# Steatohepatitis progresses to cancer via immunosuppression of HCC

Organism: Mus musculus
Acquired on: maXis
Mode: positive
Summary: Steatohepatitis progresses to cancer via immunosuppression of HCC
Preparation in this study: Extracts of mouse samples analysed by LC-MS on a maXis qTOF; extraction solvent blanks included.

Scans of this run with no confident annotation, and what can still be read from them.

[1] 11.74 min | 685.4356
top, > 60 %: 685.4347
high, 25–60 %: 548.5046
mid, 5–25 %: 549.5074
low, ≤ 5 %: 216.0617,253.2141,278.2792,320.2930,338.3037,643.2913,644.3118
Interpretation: The ion is C42H63NaO4P+. This ion alone may not settle the call.

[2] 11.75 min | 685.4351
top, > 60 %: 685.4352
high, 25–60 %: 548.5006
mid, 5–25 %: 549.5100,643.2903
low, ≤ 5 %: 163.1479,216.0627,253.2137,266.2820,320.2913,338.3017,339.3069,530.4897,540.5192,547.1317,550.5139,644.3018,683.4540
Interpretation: The ion is C42H63NaO4P+. This ion alone may not settle the call.

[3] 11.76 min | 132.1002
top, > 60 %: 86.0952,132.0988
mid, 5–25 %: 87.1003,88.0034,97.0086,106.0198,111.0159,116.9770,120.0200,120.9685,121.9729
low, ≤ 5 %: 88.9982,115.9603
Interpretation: Mass differences fit CH2O2 to 86.0952. By mass alone: 86.0952 C5H12N+. Formula: undetermined. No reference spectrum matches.

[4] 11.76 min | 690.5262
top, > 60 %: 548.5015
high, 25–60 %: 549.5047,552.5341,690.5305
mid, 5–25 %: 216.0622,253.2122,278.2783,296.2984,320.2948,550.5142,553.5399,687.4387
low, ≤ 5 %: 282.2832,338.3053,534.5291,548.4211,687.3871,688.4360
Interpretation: Ranked ion formulas (unconfirmed): C41H72NO7+ (score 0.25, explains 77%). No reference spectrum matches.

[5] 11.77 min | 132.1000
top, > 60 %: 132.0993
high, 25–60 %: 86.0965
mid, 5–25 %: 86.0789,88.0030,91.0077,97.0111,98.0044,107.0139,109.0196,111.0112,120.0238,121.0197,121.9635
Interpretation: Ion formula probably C6H14NO2+. A better scan would help confirm this.

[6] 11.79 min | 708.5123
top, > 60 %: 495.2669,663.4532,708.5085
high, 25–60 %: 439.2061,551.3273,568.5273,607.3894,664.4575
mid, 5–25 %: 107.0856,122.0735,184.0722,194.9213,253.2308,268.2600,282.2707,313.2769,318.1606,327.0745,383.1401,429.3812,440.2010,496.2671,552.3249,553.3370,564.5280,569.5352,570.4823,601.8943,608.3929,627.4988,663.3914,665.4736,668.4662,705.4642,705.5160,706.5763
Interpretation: Mass differences fit C2H7N to 663.4532. By mass alone: 107.0856 C8H11+. Ranked ion formulas (unconfirmed): C37H75NO9P+ (score 0.19, explains 88%). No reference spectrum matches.

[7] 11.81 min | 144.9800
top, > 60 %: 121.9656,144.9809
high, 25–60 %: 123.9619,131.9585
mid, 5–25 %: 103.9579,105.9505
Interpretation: Reads as inorganic or metal-containing ion.

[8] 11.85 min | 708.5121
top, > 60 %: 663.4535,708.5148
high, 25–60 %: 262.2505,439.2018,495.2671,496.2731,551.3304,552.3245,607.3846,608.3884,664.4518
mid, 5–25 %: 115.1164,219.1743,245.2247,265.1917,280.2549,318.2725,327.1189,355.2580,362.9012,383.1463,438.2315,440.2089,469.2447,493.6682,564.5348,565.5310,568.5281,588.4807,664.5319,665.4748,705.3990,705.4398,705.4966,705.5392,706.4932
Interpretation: Mass differences fit C2H7N to 663.4535. Ranked ion formulas (unconfirmed): C37H75NO9P+ (score 0.24, explains 85%). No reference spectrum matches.
